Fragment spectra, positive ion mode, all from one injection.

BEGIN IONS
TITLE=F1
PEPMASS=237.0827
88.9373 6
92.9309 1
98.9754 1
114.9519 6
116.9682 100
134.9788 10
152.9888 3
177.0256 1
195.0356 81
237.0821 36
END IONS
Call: Likely calcium adduct ion: CaC8H21O3S+. It comes off at 313 s.

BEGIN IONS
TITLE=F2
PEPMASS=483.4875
83.0842 6
100.1118 35 C6H14N+
195.0350 14
283.1735 7
284.1783 6
289.1117 6
384.3864 52 C24H50NO2+
384.4257 3
466.3785 8
483.4869 100 C30H63N2O2+ (precursor)
END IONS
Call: Tentative composition C30H63N2O2+. This ion alone may not settle the call. It comes off at 316 s.

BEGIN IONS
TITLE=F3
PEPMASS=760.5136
184.0735 5 C5H15NO4P+
575.5027 100 C37H67O4+
760.5104 44 C40H75NO10P+ (precursor)
END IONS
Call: Tentative composition C40H75NO10P+. Class: Glycerophospholipids. It comes off at 317 s.

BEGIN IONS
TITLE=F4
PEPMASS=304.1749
69.0350 8
113.0602 100 C6H9O2+
287.1497 15 C14H23O6+
304.1771 16 C14H26NO6+ (precursor)
END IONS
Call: [M+NH4]+ of C14H22O6; a weak lead is C=C(C)C(=O)OCCOCCOCCOC(=O)C(=C)C or something close to it. Class: Carboxylic acids and derivatives. It comes off at 318 s.
Structure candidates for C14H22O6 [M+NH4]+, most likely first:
C=C(C)C(=O)OCCOCCOCCOC(=O)C(=C)C (47%)
none of these (53%)

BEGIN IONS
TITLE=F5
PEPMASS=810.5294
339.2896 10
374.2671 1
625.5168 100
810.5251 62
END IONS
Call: Composition C44H77NO10P+; not identified further. It comes off at 325 s.

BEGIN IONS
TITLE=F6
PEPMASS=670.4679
119.0858 30 C9H11+
129.0549 1
385.2952 4 C22H41O5+
519.3692 6 C31H51O6+
533.3475 3
635.4298 1
653.4412 100 C40H61O7+
670.4680 37 C40H64NO7+ (precursor)
END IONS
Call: Likely formula C40H60O7 ([M+NH4]+, ion C40H64NO7+). It comes off at 327 s.
Structure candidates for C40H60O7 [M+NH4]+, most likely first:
CCCCCCCCCCCCCCCCCC(=O)OCC(O)C1OC(c2ccc(C)cc2)OC2COC(c3ccc(C)cc3)OC21 (30%)
CCCCCCCCCCCCCCCCCC(=O)OCC(O)C1OC(c2ccc(C)c(C)c2)OC2COC(c3ccccc3)OC21 (in silico) (3%)
CCCCCCCCCCCCCCCC(=O)OCC(O)C1OC(c2ccc(CC)cc2)OC2COC(c3ccc(CC)cc3)OC21 (in silico) (3%)
none of these (64%)

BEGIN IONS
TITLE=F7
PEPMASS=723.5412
146.9821 1
500.4811 1
518.4968 1
540.4738 23 C34H63NNaO2+
664.4651 33 C36H68NNaO6P+
723.5407 100 C39H77N2NaO6P+ (precursor)
END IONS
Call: Tentatively the lipid SM 34:2;O2 (C39H77N2O6P, [M+Na]+). It comes off at 327 s.

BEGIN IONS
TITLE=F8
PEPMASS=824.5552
264.2673 11 C18H34N+
455.1890 11
546.5220 25 C36H68NO2+
548.5378 6 C36H70NO2+
564.5332 20 C36H70NO3+
639.5170 7 C38H71O7+
726.5844 100 C42H80NO8+
737.4457 15
744.5988 26 C42H82NO9+
806.5343 6
END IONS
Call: Likely formula C42H81NO12S ([M+H]+, ion C42H82NO12S+). It comes off at 328 s.

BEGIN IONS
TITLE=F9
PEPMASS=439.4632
55.0562 1
83.0871 6
100.1124 100 C6H14N+
195.0347 6
239.1422 5
240.1497 5
352.3549 7
379.3301 4
421.2332 8
422.3460 4
END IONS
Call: Composition C28H59N2O+; not identified further. A better scan would help confirm this. It comes off at 329 s.

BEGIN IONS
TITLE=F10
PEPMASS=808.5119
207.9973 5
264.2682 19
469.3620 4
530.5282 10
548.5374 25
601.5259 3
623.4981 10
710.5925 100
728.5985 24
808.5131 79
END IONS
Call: Tentative composition C42H76NNaO10P+. It comes off at 330 s.

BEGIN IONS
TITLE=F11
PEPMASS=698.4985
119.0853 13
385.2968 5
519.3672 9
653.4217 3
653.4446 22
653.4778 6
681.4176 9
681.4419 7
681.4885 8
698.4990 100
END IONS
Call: Precursor loses CH3NO to 653.4778, C2H7N to 653.4446. By mass alone: 119.0853 C9H11+. It comes off at 332 s.

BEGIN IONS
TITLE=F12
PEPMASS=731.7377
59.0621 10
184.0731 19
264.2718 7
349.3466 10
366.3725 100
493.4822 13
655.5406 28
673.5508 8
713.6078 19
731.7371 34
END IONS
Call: Possibly a dimer of the ion at 366.3725. Tentative formulas, best first: C48H95N2O2+ (34% of fragment height). It comes off at 332 s.

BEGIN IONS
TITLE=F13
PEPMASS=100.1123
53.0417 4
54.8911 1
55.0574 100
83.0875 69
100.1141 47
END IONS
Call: Composition C6H14N+; not identified further. It comes off at 334 s.

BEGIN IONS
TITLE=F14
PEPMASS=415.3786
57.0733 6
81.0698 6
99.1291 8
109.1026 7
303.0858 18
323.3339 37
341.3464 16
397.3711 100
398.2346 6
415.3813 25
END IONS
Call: Composition C25H51O4+; not identified further. A better scan would help confirm this. It comes off at 334 s.

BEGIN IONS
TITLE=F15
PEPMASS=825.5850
264.2700 11 C18H34N+
530.5298 8 C36H68NO+
532.5449 1
548.5377 24 C36H70NO2+
566.5486 4
710.5917 100
728.6019 33 C42H82NO8+
790.5513 5 C42H80NO10S+
808.5597 45 C42H82NO11S+
825.5926 1 C42H85N2O11S+ (precursor)
END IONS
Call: Composition C42H85N2O11S+; not identified further. Class: Sphingolipids. It comes off at 335 s.

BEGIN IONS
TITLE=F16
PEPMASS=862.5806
585.5241 100 C39H69O3+
586.5589 1
602.5236 2
676.5399 1
677.5496 10 C38H78O7P+
750.5842 2
782.5270 2
804.5594 1
845.5504 31 C45H82O12P+
862.5702 12
END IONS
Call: Likely formula C45H81O12P ([M+NH4]+, ion C45H85NO12P+). Class: Glycerophospholipids. It comes off at 335 s.

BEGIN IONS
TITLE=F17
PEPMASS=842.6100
264.2694 7 C18H34N+
530.5275 7 C31H68N3O3+
532.5394 1
548.5399 22 C36H70NO2+
566.5512 5 C36H72NO3+
710.5927 100 C37H80N3O9+
728.5995 40 C41H82N3O5S+
790.5469 2
808.5598 72
825.5829 3
END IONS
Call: Tentative composition C42H88N3O11S+. This ion alone may not settle the call. It comes off at 338 s.

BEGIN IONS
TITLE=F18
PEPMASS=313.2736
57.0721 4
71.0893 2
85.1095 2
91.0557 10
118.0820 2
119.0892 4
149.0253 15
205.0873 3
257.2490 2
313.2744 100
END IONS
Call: Tentative composition C19H37O3+. The call may need more than this one scan. It comes off at 339 s.

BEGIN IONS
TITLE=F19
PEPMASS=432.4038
71.0873 3
95.0873 3
109.1018 2
238.0854 3
305.3206 4
323.3314 16 C22H43O+
341.3437 6 C22H45O2+
397.3682 100 C25H49O3+
415.3782 58 C25H51O4+
432.3998 18
END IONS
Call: Tentatively the lipid MG 22:0 (C25H50O4, [M+NH4]+). It comes off at 339 s.

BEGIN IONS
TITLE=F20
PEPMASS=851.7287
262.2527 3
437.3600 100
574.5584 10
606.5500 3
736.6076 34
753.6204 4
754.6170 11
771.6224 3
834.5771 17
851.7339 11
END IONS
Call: Tentatively the lipid MG 22:0 (C25H50O4, [2M+Na]+). This ion alone may not settle the call. It comes off at 340 s.

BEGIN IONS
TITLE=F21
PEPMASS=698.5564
262.2527 40 C18H32N+
264.2708 3
500.4839 13 C34H62NO+
502.5073 4
518.4943 41 C34H64NO2+
536.5054 3
572.4620 5
680.5433 100 C40H74NO7+
681.4648 28
698.5590 46 C40H76NO8+ (precursor)
END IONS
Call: Tentatively the lipid HexCer 34:2;O2 (C40H75NO8, [M+H]+). It comes off at 342 s.

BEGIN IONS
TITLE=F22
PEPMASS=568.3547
327.0795 9 C18H16O4P+
383.1411 19 C22H24O4P+
439.2038 53 C26H32O4P+
495.2659 42 C30H40O4P+
550.5664 1
551.3295 100 C34H48O4P+
568.3528 7 C34H51NO4P+ (precursor)
END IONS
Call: Likely formula C34H47O4P ([M+NH4]+, ion C34H51NO4P+). It comes off at 344 s.
Structure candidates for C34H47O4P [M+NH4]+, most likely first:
bis(2,4-ditert-butylphenyl) phenyl phosphate, CC(C)(C)c1ccc(OP(=O)(Oc2ccccc2)Oc2ccc(C(C)(C)C)cc2C(C)(C)C)c(C(C)(C)C)c1 (22%)
CC(C)(C)c1ccc(OP(=O)(Oc2ccc(C(C)(C)C)cc2)Oc2ccc(C(C)(C)C)cc2C(C)(C)C)cc1 (in silico) (12%)
none of these (66%)

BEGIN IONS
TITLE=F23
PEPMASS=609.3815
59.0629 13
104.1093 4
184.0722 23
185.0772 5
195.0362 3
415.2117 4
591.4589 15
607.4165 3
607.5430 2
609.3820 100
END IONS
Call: Tentative composition C36H54N2O4P+. This ion alone may not settle the call. It comes off at 344 s.

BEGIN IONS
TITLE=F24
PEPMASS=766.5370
313.2726 2
421.2688 1
577.5182 100 C37H69O4+
579.5245 6
580.5300 4
581.5322 8 C40H69O2+
623.5028 66
625.5082 4
749.5224 15
766.5455 48 C43H77NO8P+ (precursor)
END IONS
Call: Tentative composition C43H77NO8P+. It comes off at 345 s.

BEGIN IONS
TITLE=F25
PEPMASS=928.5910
341.3052 2
651.5331 100
734.5675 1
911.5632 16 C49H84O13P+
928.5912 13 C49H87NO13P+ (precursor)
END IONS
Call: Tentatively the lipid PI 40:6 (C49H83O13P, [M+NH4]+). It comes off at 346 s.

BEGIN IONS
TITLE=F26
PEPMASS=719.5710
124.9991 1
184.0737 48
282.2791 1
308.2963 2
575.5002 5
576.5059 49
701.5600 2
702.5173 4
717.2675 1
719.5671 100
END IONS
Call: Tentative composition C39H80N2O7P+. It comes off at 347 s.

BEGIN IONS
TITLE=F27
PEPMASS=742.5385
183.0418 1
269.2258 1
313.2744 10 C19H37O3+
421.2704 2
599.5027 100 C39H67O4+
725.5108 11 C41H74O8P+
742.5372 16 C41H77NO8P+ (precursor)
END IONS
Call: [M+NH4]+ of C41H73O8P; a weak lead is CCCCCC=CCC=CCC=CCC=CCCCC(=O)OC(COC(=O)CCCCCCCCCCCCCCC)COP(=O)(O)OCC or something close to it. Class: Glycerophospholipids. It comes off at 348 s.
Structure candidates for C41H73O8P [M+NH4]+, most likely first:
CCCCCC=CCC=CCC=CCC=CCCCC(=O)OC(COC(=O)CCCCCCCCCCCCCCC)COP(=O)(O)OCC (52%)
CCCCCC=CCC=CCC=CCC=CCCCC(=O)OCC(COP(=O)(O)OCC)OC(=O)CCCCCCCCCCCCCCC (in silico) (3%)
none of these (45%)

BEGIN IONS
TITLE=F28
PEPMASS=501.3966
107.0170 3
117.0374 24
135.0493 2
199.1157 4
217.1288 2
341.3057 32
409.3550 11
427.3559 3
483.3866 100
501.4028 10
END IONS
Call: Precursor loses H2O to 483.3866. Tentative formulas, best first: C29H57O4S+ (68% of fragment height). Top candidate: [M+H]+ of C29H56O4S. Assuming C29H57O4S+: peaks explained: 483.3866 C29H55O3S+, 341.3057 C21H41O3+, 199.1157 C11H19OS+, 117.0374 C5H9OS+. It comes off at 349 s.

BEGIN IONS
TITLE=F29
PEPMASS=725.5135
59.0624 3
116.9697 4
195.0361 42
262.2540 4
263.2610 2
313.2741 3 C19H37O3+
545.5104 8 C40H65+
599.4997 29
707.5655 19
725.5088 100 C41H74O8P+ (precursor)
END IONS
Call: Likely formula C41H73O8P ([M+H]+, ion C41H74O8P+). It comes off at 350 s.
Structure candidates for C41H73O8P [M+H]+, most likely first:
CCCCCC=CCC=CCC=CCC=CCCCC(=O)OC(COC(=O)CCCCCCCCCCCCCCC)COP(=O)(O)OCC (46%)
CCCCCC=CCC=CCCCCCCCC(=O)OCC(COP(=O)(O)OCC)OC(=O)CCCCCCCC=CCC=CCCCCC (11%)
none of these (43%)

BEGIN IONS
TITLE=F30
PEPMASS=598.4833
57.0710 1
76.0226 17 C2H6NS+
122.0267 24 C3H8NO2S+
123.1195 1
137.1326 1
239.2369 6 C16H31O+
314.2524 22 C18H36NOS+
342.2466 68 C19H36NO2S+
360.2575 81 C19H38NO3S+
598.4872 100 C35H68NO4S+ (precursor)
END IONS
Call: Tentative composition C35H68NO4S+. Class: Carboxylic acids and derivatives. It comes off at 352 s.
Structure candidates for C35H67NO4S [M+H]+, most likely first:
2-[di(hexadecanoyl)amino]-3-sulfanylpropanoic acid, CCCCCCCCCCCCCCCC(=O)N(C(=O)CCCCCCCCCCCCCCC)C(CS)C(=O)O (24%)
2-(hexadecanoylamino)-3-hexadecanoylsulfanylpropanoic acid, CCCCCCCCCCCCCCCC(=O)NC(CSC(=O)CCCCCCCCCCCCCCC)C(=O)O (13%)
none of these (63%)

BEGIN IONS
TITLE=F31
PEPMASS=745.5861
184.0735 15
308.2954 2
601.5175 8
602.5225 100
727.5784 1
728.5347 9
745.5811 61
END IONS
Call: Tentative composition C41H82N2O7P+. It comes off at 356 s.

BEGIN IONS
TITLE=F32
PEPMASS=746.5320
184.0734 6 C5H15NO4P+
310.2747 11 C19H36NO2+
339.2902 68 C21H39O3+
361.2756 2
408.2518 4
506.2893 3 C24H45NO8P+
561.5244 6 C37H69O3+
603.5270 7
728.5289 2
746.5358 100 C40H77NO9P+ (precursor)
END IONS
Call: Tentatively the lipid PS O-34:2 (C40H76NO9P, [M+H]+). It comes off at 361 s.

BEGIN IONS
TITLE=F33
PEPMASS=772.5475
265.2531 2
336.2909 18 C21H38NO2+
339.2905 98 C21H39O3+
419.2564 2
434.2682 7 C21H41NO6P+
506.2892 4 C24H45NO8P+
587.5378 12 C39H71O3+
629.5408 2
754.5391 2
772.5488 100 C42H79NO9P+ (precursor)
END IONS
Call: Tentatively the lipid PS O-36:3 (C42H78NO9P, [M+H]+). It comes off at 368 s.

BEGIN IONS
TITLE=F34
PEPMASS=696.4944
307.2269 31 C19H31O3+
309.2456 3
336.2279 2 C16H35NO4P+
361.2735 9 C23H37O3+
390.2767 16 C20H41NO4P+
553.5074 17
555.4688 13
581.5394 6
678.4824 2 C39H69NO6P+
696.4946 100 C39H71NO7P+ (precursor)
END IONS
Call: Tentatively the lipid PE O-34:5 (C39H70NO7P, [M+H]+). It comes off at 370 s.

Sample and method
Organism: Mus musculus
Material: sciatic nerve
Time: 36 weeks of age
Method: QTOF positive mode
Genotype: wild type
Strain: BTBR
Treatment: high-fat diet (54% kcal lard)
Data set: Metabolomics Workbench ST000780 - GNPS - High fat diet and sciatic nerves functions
